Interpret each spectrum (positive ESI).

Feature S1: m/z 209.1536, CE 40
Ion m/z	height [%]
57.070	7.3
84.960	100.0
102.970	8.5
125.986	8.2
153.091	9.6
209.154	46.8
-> Composition C13H21O2+; not identified further. Another ion of the same compound would help confirm this. Much of the strong signal is not assigned to this ion. Eluted at 491 s.

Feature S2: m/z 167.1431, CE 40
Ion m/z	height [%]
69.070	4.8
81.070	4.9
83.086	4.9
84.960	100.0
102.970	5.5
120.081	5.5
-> Peaks explained: 83.086 C6H11+, 81.070 C6H9+, 69.070 C5H9+. C11H19O+; most likely C11H18O as [M+H]+. No structure assigned. Much of the strong signal is not assigned to this ion. The spectrum may be mixed. Eluted at 492 s.

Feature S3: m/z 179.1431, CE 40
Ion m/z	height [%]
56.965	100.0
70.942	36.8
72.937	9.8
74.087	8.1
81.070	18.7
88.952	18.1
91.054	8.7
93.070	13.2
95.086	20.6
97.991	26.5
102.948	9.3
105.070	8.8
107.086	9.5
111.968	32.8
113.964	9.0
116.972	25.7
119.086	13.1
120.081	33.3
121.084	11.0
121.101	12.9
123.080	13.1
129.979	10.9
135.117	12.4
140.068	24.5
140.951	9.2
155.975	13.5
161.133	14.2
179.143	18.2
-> Precursor loses H2O to 161.133, C4H8 to 123.080. Small ions: 120.081 C8H10N+, 95.086 C7H11+, 81.070 C6H9+. Commonly read as 120.081 (phenylalanine immonium), though other structures fit. Eluted at 492 s.

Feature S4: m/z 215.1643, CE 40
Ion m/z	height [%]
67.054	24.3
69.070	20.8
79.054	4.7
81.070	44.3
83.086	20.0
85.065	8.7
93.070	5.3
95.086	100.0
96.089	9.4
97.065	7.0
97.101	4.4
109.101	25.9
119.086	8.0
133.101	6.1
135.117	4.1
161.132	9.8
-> Assigned ions: 109.101 C8H13+, 95.086 C7H11+, 83.086 C6H11+, 81.070 C6H9+, 69.070 C5H9+, 67.054 C5H7+. C12H23O3+; most likely C12H22O3 as [M+H]+. No structure assigned. The spectrum may be mixed. Eluted at 492 s.

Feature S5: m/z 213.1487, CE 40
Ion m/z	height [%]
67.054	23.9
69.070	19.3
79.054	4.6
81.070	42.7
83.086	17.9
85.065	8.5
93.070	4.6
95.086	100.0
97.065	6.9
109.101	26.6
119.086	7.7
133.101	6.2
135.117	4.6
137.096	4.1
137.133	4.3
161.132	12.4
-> Best ion formula, uncertain: C12H21O3+. This scan alone may not settle the call. Eluted at 493 s.

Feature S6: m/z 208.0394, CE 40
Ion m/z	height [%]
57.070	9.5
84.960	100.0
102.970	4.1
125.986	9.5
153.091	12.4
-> Likely inorganic or metal-containing ion. Eluted at 493 s.

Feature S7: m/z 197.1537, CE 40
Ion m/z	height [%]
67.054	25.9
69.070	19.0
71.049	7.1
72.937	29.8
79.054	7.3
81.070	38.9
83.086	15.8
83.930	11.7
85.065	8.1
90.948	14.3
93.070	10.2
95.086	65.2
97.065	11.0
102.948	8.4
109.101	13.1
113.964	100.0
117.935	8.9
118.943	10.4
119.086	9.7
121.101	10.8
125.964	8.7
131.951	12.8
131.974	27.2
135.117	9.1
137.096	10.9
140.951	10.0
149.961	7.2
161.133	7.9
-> Fragments: 95.086 C7H11+, 81.070 C6H9+. Composition C12H21O2+; not identified further. Eluted at 493 s.

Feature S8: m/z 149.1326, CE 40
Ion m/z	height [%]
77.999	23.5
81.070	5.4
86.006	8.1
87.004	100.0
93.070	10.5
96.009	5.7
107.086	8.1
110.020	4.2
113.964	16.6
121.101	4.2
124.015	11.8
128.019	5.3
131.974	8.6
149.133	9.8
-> Precursor loses C4H8 to 93.070. Composition C11H17+; not identified further. Another ion of the same compound would help confirm this. Much of the strong signal is not assigned to this ion. Eluted at 493 s.

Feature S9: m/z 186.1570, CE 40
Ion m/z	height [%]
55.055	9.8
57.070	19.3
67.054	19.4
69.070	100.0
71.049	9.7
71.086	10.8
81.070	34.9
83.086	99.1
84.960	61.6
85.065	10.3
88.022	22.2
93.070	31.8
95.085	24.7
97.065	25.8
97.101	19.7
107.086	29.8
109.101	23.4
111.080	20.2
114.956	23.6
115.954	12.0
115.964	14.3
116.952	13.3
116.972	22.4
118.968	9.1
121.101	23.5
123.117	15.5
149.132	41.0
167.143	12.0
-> C11H21O2+; most likely C11H20O2 as [M+H]+. No structure assigned. The selected precursor is its M+1 isotope peak. Eluted at 493 s.

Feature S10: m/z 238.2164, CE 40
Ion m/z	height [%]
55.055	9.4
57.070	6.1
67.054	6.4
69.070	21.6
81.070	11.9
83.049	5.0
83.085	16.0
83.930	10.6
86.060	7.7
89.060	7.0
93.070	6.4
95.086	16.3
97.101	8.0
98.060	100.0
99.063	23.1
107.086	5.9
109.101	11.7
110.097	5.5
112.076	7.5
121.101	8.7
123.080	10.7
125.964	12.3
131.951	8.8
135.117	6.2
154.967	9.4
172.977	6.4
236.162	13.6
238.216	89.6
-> Small ions: 98.060 C5H8NO+, 95.086 C7H11+, 69.070 C5H9+. Eluted at 493 s.

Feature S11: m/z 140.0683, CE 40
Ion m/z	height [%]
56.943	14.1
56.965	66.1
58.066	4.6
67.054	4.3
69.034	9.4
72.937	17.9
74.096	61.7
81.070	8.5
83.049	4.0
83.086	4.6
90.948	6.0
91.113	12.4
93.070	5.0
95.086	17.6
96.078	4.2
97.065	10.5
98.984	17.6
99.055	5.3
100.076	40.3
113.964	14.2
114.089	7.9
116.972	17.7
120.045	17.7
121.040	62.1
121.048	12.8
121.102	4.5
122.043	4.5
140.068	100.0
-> Composition C5H11NNaO2+; not identified further. Another ion of the same compound would help confirm this. Much of the strong signal is not assigned to this ion. Eluted at 494 s.

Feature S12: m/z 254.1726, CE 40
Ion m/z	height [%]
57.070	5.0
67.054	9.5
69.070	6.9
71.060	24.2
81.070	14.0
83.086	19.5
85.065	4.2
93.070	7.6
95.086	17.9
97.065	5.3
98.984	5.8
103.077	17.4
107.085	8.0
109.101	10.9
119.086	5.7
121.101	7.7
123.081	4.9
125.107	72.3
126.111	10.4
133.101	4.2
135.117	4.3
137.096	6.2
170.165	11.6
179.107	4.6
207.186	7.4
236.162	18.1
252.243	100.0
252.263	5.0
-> Precursor loses H2O to 236.162. Small ions: 83.086 C6H11+, 69.070 C5H9+, 57.070 C4H9+. Eluted at 494 s.

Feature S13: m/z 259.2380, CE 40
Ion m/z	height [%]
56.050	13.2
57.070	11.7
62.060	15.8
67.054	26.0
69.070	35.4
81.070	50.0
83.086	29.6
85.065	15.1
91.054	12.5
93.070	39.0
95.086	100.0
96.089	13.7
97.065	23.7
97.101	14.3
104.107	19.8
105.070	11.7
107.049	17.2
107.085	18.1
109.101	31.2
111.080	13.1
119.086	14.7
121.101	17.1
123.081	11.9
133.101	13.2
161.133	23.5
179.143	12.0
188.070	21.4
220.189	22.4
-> Best ion formula, uncertain: C14H31N2O2+. The call may need more than this one scan. Eluted at 494 s.

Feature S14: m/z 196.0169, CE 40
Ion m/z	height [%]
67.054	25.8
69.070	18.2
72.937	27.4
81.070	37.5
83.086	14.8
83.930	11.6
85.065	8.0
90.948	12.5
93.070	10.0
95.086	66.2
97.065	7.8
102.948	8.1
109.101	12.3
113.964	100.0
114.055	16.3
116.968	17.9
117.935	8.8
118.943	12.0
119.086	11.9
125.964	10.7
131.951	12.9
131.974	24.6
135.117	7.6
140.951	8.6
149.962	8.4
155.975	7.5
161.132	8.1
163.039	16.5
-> Reads as iron adduct ion (FeC6H10N3O+). The spectrum may be mixed. Eluted at 496 s.

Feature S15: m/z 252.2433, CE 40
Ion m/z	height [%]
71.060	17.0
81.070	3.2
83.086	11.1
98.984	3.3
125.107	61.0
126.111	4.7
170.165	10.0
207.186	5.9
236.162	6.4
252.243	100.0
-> Fragment formulas: 125.107 C7H13N2+, 83.086 C6H11+, 71.060 C3H7N2+. C15H30N3+; most likely C15H29N3 as [M+H]+. No structure assigned. Likely class: Organonitrogen compounds. Eluted at 497 s.
Chance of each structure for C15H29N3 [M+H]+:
  2,3-dicyclohexyl-1,1-dimethylguanidine, CN(C)C(=NC1CCCCC1)NC1CCCCC1, p=51%
  not listed, p=49%

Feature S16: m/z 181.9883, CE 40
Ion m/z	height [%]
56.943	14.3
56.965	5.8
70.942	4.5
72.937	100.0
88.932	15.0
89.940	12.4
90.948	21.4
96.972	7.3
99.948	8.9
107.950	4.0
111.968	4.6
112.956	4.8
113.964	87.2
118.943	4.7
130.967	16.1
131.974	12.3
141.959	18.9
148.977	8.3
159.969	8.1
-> Likely inorganic or metal-containing ion. Eluted at 497 s.

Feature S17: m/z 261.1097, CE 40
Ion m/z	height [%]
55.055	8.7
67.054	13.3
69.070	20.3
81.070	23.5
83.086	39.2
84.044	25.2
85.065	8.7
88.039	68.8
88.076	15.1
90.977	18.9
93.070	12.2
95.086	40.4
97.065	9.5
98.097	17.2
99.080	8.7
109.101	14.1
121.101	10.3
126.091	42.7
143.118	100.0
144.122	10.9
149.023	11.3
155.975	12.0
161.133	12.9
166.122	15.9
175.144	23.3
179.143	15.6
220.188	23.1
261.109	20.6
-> Small ions: 143.118 C7H15N2O+, 126.091 C7H12NO+, 88.039 C3H6NO2+. Eluted at 498 s.

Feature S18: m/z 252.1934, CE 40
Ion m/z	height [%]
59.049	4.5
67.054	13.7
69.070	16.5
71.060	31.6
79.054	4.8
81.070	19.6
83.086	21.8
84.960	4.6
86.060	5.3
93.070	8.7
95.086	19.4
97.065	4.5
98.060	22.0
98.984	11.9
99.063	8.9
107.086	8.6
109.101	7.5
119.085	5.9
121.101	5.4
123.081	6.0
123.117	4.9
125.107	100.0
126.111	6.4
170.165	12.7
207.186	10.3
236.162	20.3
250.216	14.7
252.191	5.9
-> Composition C13H27NNaO2+; not identified further. Another ion of the same compound would help confirm this. The spectrum may be mixed. Eluted at 498 s.

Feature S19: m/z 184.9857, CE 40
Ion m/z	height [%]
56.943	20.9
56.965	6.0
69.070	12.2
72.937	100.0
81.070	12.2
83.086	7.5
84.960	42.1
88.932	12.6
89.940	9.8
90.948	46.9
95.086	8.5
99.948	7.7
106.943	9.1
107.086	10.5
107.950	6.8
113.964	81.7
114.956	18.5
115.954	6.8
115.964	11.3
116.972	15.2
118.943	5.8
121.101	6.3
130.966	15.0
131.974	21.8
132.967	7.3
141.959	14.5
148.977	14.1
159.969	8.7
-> Likely inorganic or metal-containing ion. The spectrum may be mixed. Eluted at 498 s.

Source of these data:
Organism: Caenorhabditis elegans
Method: positive mode
Treatment: heat shock
Extract: Unfractionated
Study: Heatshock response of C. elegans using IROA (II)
